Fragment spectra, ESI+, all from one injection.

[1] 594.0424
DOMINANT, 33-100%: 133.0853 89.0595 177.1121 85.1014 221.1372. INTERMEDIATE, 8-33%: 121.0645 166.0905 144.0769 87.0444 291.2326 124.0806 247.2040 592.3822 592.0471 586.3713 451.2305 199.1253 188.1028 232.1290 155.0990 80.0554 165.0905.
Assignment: Small ions: 89.0595 C4H9O2+, 87.0444 C4H7O2+, 85.1014 C6H13+. No confident formula. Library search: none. RT 373 s.

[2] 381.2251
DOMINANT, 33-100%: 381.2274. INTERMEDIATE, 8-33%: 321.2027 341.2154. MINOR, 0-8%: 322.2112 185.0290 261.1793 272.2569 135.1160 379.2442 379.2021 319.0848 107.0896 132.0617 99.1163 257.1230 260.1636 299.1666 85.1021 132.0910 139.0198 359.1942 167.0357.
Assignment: Precursor loses C2H4O2 to 321.2027. Small ions: 135.1160 C10H15+, 99.1163 C7H15+. No confident formula. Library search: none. RT 370 s.

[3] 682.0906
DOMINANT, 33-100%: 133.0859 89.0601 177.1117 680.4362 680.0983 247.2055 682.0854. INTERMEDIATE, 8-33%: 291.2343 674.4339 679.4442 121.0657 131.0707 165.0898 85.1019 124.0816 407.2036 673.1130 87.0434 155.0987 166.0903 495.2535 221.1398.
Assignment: Small ions: 131.0707 C6H11O3+, 89.0601 C4H9O2+, 87.0434 C4H7O2+, 85.1019 C6H13+. No confident formula. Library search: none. RT 371 s.

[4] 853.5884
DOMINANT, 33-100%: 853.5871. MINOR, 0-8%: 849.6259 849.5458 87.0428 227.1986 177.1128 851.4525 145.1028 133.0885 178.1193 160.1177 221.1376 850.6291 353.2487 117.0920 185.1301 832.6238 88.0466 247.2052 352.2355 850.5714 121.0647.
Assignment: Ion formula probably C42H86NaO15+. This ion alone may not settle the call. RT 369 s.

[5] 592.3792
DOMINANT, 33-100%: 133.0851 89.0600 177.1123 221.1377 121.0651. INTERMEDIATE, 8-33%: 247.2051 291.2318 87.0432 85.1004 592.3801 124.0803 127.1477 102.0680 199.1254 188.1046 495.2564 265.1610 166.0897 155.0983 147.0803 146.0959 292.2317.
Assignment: Small ions: 146.0959 C10H12N+, 127.1477 C9H19+, 121.0651 C8H9O+, 89.0600 C4H9O2+, 87.0432 C4H7O2+, 85.1004 C6H13+. No confident formula. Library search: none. RT 374 s.

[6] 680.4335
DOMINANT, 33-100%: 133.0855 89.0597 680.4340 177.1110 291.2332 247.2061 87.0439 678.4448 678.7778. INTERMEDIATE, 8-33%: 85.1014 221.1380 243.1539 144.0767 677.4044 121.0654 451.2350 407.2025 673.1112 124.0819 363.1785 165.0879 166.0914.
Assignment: Small ions: 121.0654 C8H9O+, 89.0597 C4H9O2+, 87.0439 C4H7O2+, 85.1014 C6H13+. No confident formula. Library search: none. RT 372 s.

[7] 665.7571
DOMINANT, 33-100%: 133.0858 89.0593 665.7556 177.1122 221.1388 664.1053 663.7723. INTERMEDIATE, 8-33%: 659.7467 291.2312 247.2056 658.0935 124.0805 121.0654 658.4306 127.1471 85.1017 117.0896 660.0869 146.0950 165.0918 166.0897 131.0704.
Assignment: Small ions: 131.0704 C6H11O3+, 127.1471 C9H19+, 121.0654 C8H9O+, 89.0593 C4H9O2+, 85.1017 C6H13+. No confident formula. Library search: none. RT 371 s.

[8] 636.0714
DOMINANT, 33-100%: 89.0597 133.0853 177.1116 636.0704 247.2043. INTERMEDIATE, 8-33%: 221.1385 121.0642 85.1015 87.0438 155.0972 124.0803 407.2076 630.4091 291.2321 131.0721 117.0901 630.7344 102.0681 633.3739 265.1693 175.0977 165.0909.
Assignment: Small ions: 89.0597 C4H9O2+, 87.0438 C4H7O2+, 85.1015 C6H13+. No confident formula. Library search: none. RT 371 s.

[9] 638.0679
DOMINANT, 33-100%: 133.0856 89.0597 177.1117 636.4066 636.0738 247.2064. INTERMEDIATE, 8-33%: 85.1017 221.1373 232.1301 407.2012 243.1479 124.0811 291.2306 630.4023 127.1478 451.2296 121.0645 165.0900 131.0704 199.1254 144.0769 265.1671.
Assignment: Small ions: 131.0704 C6H11O3+, 127.1478 C9H19+, 89.0597 C4H9O2+, 85.1017 C6H13+. No confident formula. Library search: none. RT 373 s.

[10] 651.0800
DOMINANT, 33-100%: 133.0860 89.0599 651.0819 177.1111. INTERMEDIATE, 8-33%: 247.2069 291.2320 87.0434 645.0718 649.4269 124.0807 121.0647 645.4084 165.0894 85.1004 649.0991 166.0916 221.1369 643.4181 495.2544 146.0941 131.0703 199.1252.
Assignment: Small ions: 131.0703 C6H11O3+, 89.0599 C4H9O2+, 87.0434 C4H7O2+, 85.1004 C6H13+. No confident formula. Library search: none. RT 373 s.

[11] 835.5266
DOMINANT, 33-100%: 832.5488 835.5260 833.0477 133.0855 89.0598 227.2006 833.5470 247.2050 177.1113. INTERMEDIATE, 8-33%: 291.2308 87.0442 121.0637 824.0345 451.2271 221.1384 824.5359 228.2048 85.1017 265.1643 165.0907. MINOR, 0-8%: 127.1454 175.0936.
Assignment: Small ions: 89.0598 C4H9O2+, 87.0442 C4H7O2+, 85.1017 C6H13+. No confident formula. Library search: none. RT 374 s.

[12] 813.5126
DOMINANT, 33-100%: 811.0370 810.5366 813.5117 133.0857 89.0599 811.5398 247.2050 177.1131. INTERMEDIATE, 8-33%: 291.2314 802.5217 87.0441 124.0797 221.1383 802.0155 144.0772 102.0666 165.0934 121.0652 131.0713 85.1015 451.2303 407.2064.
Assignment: Small ions: 121.0652 C8H9O+, 89.0599 C4H9O2+, 87.0441 C4H7O2+, 85.1015 C6H13+. No confident formula. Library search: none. RT 374 s.

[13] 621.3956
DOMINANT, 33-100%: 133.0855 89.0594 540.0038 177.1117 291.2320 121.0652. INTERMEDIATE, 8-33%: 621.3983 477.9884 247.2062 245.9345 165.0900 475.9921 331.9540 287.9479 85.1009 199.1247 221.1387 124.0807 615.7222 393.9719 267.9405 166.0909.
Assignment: Small ions: 121.0652 C8H9O+, 89.0594 C4H9O2+, 85.1009 C6H13+. No confident formula. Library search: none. RT 372 s.

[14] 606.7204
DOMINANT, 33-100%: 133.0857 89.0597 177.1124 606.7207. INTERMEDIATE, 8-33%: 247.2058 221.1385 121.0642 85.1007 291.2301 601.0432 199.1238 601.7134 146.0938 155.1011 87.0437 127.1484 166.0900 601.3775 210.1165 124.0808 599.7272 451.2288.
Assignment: Small ions: 127.1484 C9H19+, 89.0597 C4H9O2+, 87.0437 C4H7O2+, 85.1007 C6H13+. No confident formula. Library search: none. RT 373 s.

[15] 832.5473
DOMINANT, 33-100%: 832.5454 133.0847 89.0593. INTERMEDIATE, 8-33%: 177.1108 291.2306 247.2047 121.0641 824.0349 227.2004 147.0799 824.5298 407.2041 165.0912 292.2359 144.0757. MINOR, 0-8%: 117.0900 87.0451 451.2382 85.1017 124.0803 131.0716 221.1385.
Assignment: Small ions: 144.0757 C5H10N3O2+, 89.0593 C4H9O2+, 85.1017 C6H13+. No confident formula. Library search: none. RT 374 s.

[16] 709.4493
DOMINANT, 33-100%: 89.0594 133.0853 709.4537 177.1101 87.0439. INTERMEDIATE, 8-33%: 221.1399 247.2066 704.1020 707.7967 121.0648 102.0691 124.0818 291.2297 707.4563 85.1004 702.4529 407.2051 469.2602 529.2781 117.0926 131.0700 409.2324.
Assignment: Ion formula probably C34H70KO12+. RT 370 s.
Peak assignments: 85.1004 = C6H13+ | 87.0439 = C4H7O2+ | 89.0594 = C4H9O2+ | 121.0648 = C8H9O+ | 131.0700 = C6H11O3+ | 247.2066 = C17H27O+ | 291.2297 = C19H31O2+ | 407.2051 = C17H36KO8+ | 709.4537 = C34H70KO12+ (precursor)

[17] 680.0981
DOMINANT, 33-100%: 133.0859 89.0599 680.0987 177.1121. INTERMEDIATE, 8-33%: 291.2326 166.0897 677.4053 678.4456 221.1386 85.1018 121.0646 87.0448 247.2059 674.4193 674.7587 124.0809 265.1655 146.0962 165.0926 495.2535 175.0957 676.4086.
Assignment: Small ions: 146.0962 C10H12N+, 89.0599 C4H9O2+, 87.0448 C4H7O2+, 85.1018 C6H13+. No confident formula. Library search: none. RT 371 s.

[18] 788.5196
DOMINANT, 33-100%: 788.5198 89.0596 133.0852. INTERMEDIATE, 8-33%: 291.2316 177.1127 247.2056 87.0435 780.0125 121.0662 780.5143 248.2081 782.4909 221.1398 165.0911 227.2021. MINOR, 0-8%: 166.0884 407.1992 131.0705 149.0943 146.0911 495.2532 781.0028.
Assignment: Small ions: 131.0705 C6H11O3+, 89.0596 C4H9O2+, 87.0435 C4H7O2+. No confident formula. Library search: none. RT 374 s.

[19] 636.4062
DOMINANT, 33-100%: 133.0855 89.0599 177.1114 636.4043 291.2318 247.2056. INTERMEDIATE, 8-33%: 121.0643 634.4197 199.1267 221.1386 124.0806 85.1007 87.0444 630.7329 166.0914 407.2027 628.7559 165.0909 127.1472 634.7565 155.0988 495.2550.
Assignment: Small ions: 127.1472 C9H19+, 89.0599 C4H9O2+, 87.0444 C4H7O2+, 85.1007 C6H13+. No confident formula. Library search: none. RT 372 s.

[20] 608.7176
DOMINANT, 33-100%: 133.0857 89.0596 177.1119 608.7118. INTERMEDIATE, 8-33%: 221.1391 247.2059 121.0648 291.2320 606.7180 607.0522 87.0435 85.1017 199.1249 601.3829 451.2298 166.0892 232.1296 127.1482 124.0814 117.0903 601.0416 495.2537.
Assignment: Small ions: 127.1482 C9H19+, 121.0648 C8H9O+, 89.0596 C4H9O2+, 87.0435 C4H7O2+, 85.1017 C6H13+. No confident formula. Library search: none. RT 373 s.

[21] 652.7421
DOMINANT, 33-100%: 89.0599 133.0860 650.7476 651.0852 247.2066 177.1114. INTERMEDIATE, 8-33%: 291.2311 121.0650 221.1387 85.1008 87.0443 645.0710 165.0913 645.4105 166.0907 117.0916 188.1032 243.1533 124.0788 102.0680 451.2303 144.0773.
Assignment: Small ions: 121.0650 C8H9O+, 117.0916 C6H13O2+, 89.0599 C4H9O2+, 87.0443 C4H7O2+, 85.1008 C6H13+. No confident formula. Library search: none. RT 372 s.

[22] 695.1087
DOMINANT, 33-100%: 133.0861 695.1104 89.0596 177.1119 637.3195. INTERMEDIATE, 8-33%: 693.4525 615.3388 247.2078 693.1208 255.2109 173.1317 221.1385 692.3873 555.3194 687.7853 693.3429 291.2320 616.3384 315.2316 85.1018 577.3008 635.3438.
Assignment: Small ions: 173.1317 C13H17+, 89.0596 C4H9O2+, 85.1018 C6H13+. No confident formula. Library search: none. RT 371 s.

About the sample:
Organism: Homo sapiens
Mass spectrometer: maXis impact HD
Material: stool (fecal swab)
Method: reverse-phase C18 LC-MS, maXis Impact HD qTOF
Extract: 90% ethanol-water
Project: American Gut Phase 1 - Metabolomics
MassIVE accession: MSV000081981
